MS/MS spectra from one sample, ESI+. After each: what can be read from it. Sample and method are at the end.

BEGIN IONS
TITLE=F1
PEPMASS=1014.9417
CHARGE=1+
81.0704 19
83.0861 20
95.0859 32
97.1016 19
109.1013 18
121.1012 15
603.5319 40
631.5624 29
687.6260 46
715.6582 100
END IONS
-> Ion formula C65H124NO6+; adduct and structure open. Elutes at 18.6 min. Collision energy 30.

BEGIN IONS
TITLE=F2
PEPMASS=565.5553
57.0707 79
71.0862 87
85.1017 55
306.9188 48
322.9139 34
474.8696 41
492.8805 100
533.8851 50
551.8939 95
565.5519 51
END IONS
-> Likely inorganic or metal-containing ion. (p = 0.80) The spectrum may be mixed. Elutes at 18.4 min. Collision energy 30.

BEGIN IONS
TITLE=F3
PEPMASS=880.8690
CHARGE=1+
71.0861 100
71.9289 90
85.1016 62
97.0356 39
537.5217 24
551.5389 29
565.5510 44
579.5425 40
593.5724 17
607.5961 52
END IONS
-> Best ion formula, uncertain: C56H114NO5+. A better scan would help confirm this. Elutes at 18.5 min. Collision energy 30.

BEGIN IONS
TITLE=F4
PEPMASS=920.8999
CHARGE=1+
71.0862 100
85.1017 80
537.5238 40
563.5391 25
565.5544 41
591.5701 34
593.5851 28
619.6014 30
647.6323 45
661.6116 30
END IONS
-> Best ion formula, uncertain: C59H118NO5+. Elutes at 18.8 min. Collision energy 30.

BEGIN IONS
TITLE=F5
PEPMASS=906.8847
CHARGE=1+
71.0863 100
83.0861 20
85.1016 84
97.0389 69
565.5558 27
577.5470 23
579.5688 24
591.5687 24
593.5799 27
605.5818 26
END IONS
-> Fragments with one fitting formula: 85.1016 C6H13+, 83.0861 C6H11+. Elutes at 18.5 min. Collision energy 30.

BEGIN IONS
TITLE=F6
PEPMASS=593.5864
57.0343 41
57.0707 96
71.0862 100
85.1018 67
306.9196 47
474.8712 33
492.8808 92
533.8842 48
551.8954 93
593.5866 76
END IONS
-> Fragments with one fitting formula: 85.1018 C6H13+. The spectrum may be mixed. Elutes at 18.2 min. Collision energy 30.

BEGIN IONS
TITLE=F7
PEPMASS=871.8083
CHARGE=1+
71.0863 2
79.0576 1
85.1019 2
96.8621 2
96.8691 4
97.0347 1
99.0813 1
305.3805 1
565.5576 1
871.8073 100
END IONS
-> Best ion formula, uncertain: C55H108NaO5+. Another ion of the same compound would help confirm this. Elutes at 18.3 min. Collision energy 30.

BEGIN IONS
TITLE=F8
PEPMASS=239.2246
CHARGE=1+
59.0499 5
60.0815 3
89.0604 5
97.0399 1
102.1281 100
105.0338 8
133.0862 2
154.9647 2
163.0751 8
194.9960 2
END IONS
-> Fragments with one fitting formula: 102.1281 C6H16N+. Elutes at 18.8 min. Collision energy 30.

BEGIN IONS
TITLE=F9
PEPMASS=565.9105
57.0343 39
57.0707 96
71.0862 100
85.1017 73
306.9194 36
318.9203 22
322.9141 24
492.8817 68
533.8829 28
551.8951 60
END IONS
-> Likely inorganic or metal-containing ion. A better scan would help confirm this. (p = 0.78). Elutes at 18.3 min. Collision energy 30.

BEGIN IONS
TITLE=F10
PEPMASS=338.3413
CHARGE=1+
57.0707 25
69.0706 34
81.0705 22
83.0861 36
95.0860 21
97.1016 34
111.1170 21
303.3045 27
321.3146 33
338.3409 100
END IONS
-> Likely formula C22H43NO ([M+H]+, ion C22H44NO+). Class: Fatty Acyls. (p = 0.95). Elutes at 18.6 min. Collision energy 30.
Peak formulas, by exact mass: m/z 338.3409 precursor; m/z 303.3045 C22H39+ (loss of H2O + NH3); m/z 111.1170 C8H15+; m/z 97.1016 C7H13+; m/z 95.0860 C7H11+; m/z 83.0861 C6H11+; m/z 81.0705 C6H9+; m/z 69.0706 C5H9+; m/z 57.0707 C4H9+

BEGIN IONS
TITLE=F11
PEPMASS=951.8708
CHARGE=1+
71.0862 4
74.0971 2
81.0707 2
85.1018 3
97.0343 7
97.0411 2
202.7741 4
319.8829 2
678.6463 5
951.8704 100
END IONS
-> Best ion formula, uncertain: C61H116NaO5+. Another ion of the same compound would help confirm this. Elutes at 18.8 min. Collision energy 30.

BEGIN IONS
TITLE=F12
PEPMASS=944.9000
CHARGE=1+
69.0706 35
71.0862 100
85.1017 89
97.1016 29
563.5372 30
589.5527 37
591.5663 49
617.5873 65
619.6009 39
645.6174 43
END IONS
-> Best ion formula, uncertain: C61H118NO5+. Elutes at 18.5 min. Collision energy 30.
Peak formulas, by exact mass: m/z 617.5873 C41H77O3+; m/z 97.1016 C7H13+; m/z 85.1017 C6H13+; m/z 71.0862 C5H11+; m/z 69.0706 C5H9+

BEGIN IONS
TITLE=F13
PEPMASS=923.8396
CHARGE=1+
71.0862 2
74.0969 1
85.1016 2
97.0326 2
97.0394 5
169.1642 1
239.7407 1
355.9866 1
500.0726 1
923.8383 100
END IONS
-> Ion formula C59H112NaO5+; adduct and structure open. Another ion of the same compound would help confirm this. Elutes at 18.5 min. Collision energy 30.

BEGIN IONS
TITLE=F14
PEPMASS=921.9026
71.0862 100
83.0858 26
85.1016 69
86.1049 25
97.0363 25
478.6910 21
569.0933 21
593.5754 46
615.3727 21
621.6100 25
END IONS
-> Fragments with one fitting formula: 85.1016 C6H13+, 83.0858 C6H11+. Elutes at 18.4 min. Collision energy 30.

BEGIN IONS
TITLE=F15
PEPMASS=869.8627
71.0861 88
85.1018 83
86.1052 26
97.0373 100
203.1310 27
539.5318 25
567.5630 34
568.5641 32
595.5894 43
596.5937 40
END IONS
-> Fragments with one fitting formula: 85.1018 C6H13+, 71.0861 C5H11+. Elutes at 18.3 min. Collision energy 30.

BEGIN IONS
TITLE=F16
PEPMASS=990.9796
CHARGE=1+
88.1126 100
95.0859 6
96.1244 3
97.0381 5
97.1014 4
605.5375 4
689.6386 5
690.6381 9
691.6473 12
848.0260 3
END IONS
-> Fragments with one fitting formula: 95.0859 C7H11+, 88.1126 C5H14N+. Elutes at 18.8 min. Collision energy 30.

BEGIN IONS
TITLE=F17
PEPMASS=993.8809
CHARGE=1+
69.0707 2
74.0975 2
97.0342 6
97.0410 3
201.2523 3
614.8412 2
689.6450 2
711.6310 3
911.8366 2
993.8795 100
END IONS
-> Best ion formula, uncertain: C63H118NaO6+. Another ion of the same compound would help confirm this. Elutes at 18.6 min. Collision energy 30.

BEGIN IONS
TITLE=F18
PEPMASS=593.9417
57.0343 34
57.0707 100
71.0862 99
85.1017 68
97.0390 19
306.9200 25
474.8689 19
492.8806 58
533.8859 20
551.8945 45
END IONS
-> Likely inorganic or metal-containing ion. (p = 0.80) The spectrum may be mixed. Elutes at 18.3 min. Collision energy 30.

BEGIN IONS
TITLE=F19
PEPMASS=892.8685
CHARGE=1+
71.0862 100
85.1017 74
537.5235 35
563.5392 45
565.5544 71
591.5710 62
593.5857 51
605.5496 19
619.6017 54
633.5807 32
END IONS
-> Best ion formula, uncertain: C57H114NO5+. Elutes at 18.3 min. Collision energy 30.

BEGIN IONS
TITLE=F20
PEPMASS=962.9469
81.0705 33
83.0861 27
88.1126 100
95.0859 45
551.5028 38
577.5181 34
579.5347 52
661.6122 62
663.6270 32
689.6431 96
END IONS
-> Fragments with one fitting formula: 95.0859 C7H11+, 88.1126 C5H14N+, 83.0861 C6H11+, 81.0705 C6H9+. The spectrum may be mixed. Elutes at 18.4 min. Collision energy 30.

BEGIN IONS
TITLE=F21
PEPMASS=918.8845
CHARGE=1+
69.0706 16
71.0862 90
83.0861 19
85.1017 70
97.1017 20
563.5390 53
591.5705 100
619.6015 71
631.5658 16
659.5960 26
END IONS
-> Ion formula C59H116NO5+; adduct and structure open. Class: Glycerolipids. (p = 0.97). Elutes at 18.4 min. Collision energy 30.
Peak formulas, by exact mass: m/z 97.1017 C7H13+; m/z 85.1017 C6H13+; m/z 83.0861 C6H11+; m/z 71.0862 C5H11+; m/z 69.0706 C5H9+

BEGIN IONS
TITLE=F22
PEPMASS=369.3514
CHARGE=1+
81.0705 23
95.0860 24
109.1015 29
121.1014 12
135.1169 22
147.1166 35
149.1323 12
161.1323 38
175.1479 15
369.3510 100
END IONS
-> [M+H-2H2O]+ of C27H48O2; a weak lead is 5-beta-cholestan-3-beta,6-beta-diol, CC(C)CCCC(C)C1CCC2C3CC(O)C4CC(O)CCC4(C)C3CCC12C or something close to it. Class: Steroids and steroid derivatives. (p = 0.68). Elutes at 18.7 min. Collision energy 30.
Peak formulas, by exact mass: m/z 369.3510 precursor; m/z 175.1479 C13H19+ (loss of C14H26); m/z 161.1323 C12H17+; m/z 149.1323 C11H17+; m/z 147.1166 C11H15+; m/z 135.1169 C10H15+; m/z 121.1014 C9H13+; m/z 109.1015 C8H13+; m/z 95.0860 C7H11+; m/z 81.0705 C6H9+
Ranked candidates: Cholesterol, CC(C)CCCC(C)C1CCC2C3CC=C4CC(O)CCC4(C)C3CCC12C as [M+H-H2O]+ 30%; 5-beta-cholestan-3-beta,6-beta-diol, CC(C)CCCC(C)C1CCC2C3CC(O)C4CC(O)CCC4(C)C3CCC12C as [M+H-2H2O]+ 5%; other 65%

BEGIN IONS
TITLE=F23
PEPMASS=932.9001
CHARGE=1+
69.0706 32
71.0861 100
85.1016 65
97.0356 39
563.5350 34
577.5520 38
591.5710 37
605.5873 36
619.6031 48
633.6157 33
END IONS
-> Best ion formula, uncertain: C60H118NO5+. Elutes at 18.7 min. Collision energy 30.
Peak formulas, by exact mass: m/z 619.6031 C41H79O3+; m/z 605.5873 C40H77O3+; m/z 591.5710 C39H75O3+; m/z 85.1016 C6H13+; m/z 71.0861 C5H11+; m/z 69.0706 C5H9+

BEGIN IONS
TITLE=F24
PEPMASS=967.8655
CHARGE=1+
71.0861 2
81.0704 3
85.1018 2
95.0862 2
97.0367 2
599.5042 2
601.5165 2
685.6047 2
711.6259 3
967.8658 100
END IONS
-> Best ion formula, uncertain: C61H116NaO6+. Elutes at 18.5 min. Collision energy 30.
Peak formulas, by exact mass: m/z 967.8658 precursor; m/z 711.6259 C45H84NaO4+; m/z 601.5165 C37H70NaO4+; m/z 599.5042 C37H68NaO4+; m/z 95.0862 C7H11+; m/z 85.1018 C6H13+; m/z 81.0704 C6H9+; m/z 71.0861 C5H11+

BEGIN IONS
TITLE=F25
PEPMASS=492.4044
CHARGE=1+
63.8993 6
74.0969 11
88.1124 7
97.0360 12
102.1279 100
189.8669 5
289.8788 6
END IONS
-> Best ion formula, uncertain: C30H54NO4+. (p = 0.80). Elutes at 18.6 min. Collision energy 30.

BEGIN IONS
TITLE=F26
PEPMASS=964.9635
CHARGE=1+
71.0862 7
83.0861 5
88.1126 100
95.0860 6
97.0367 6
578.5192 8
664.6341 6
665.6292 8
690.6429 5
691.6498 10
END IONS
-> Fragments with one fitting formula: 95.0860 C7H11+, 88.1126 C5H14N+, 83.0861 C6H11+, 71.0862 C5H11+. Elutes at 18.7 min. Collision energy 30.

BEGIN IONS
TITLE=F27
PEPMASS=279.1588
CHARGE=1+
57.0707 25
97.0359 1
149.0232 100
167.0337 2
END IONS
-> Likely formula C16H22O4 ([M+H]+, ion C16H23O4+). Class: Benzene and substituted derivatives. (p = 1.00). Elutes at 18.8 min. Collision energy 30.
Peak formulas, by exact mass: m/z 149.0232 C8H5O3+ (loss of C8H18O); m/z 57.0707 C4H9+
Ranked candidates for C16H22O4 [M+H]+: Dibutyl phthalate, CCCCOC(=O)c1ccccc1C(=O)OCCCC 30%; Diisobutyl phthalate, CC(C)COC(=O)c1ccccc1C(=O)OCC(C)C 11%; other 59%

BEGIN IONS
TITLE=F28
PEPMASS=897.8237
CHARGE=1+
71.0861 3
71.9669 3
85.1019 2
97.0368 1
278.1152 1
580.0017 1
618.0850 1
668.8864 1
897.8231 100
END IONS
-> Ion formula C57H110NaO5+; adduct and structure open. Another ion of the same compound would help confirm this. Elutes at 18.4 min. Collision energy 30.

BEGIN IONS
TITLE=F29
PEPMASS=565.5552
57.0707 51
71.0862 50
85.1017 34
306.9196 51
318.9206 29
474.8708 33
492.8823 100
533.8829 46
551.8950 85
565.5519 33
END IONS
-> Likely inorganic or metal-containing ion. (p = 0.80) The spectrum may be mixed. Elutes at 18.8 min. Collision energy 30.

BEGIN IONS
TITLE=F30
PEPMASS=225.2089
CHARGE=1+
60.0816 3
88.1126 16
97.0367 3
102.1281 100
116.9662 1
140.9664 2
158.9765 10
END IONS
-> Fragments with one fitting formula: 102.1281 C6H16N+, 88.1126 C5H14N+. Elutes at 18.3 min. Collision energy 30.

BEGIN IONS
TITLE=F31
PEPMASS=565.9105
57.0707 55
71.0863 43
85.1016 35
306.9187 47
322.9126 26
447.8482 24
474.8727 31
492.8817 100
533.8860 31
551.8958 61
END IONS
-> Likely inorganic or metal-containing ion. A better scan would help confirm this. (p = 0.78). Elutes at 18.8 min. Collision energy 30.

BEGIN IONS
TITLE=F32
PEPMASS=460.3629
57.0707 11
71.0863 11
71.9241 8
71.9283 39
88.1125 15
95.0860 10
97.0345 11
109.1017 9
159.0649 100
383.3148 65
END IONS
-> Best ion formula, uncertain: C25H50NO6+. Elutes at 18.3 min. Collision energy 30.
Peak formulas, by exact mass: m/z 159.0649 C7H11O4+; m/z 109.1017 C8H13+; m/z 95.0860 C7H11+; m/z 71.0863 C5H11+; m/z 57.0707 C4H9+

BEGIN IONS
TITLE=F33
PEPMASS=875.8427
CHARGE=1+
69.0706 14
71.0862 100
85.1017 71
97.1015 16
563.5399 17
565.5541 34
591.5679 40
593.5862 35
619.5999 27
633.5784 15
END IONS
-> Best ion formula, uncertain: C57H111O5+. Elutes at 18.3 min. Collision energy 30.
Peak formulas, by exact mass: m/z 563.5399 C37H71O3+; m/z 97.1015 C7H13+; m/z 85.1017 C6H13+; m/z 71.0862 C5H11+; m/z 69.0706 C5H9+

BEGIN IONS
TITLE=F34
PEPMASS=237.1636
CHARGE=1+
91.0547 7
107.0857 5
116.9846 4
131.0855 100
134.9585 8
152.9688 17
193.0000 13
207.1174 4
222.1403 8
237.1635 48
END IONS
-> Best ion formula, uncertain: C18H21+. (p = 0.70). Elutes at 18.7 min. Collision energy 30.
Peak formulas, by exact mass: m/z 237.1635 precursor; m/z 207.1174 C16H15+ (loss of C2H6); m/z 131.0855 C10H11+ (loss of C8H10); m/z 107.0857 C8H11+ (loss of C10H10); m/z 91.0547 C7H7+ (loss of C11H14)
Ranked candidates for C18H22O [M+H-H2O]+: 1,1-bis(3,5-dimethylphenyl)ethanol, Cc1cc(C)cc(C(C)(O)c2cc(C)cc(C)c2)c1 21%; 1,1-bis(2,5-dimethylphenyl)ethanol, Cc1ccc(C)c(C(C)(O)c2cc(C)ccc2C)c1 4%; 1,1-bis(2,6-dimethylphenyl)ethanol, Cc1cccc(C)c1C(C)(O)c1c(C)cccc1C 4%; other 71%

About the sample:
Organism: Mus musculus
MS platform: Thermo Q Exactive Plus Orbitrap
Study design: Mouse N2A cells lacking Piezo1 were transfected with an empty tdTomato vector (mock), TMEM120A or TMEM120B. Lipid profiles were compared to test whether TMEM120A changes cellular lipid content, which could explain its inhibition of PIEZO2 channels.
Sample metadata: method: positive ionization, reversed phase lipidomics; material: Neuro2A cells; time: 48 hours after transfection; strain: N2A Piezo1 knockout cell line; chromatography: Reversed phase; Agilent InfinityLab Poroshell 120 EC-C18 (100 x 3mm,2.7um)
Data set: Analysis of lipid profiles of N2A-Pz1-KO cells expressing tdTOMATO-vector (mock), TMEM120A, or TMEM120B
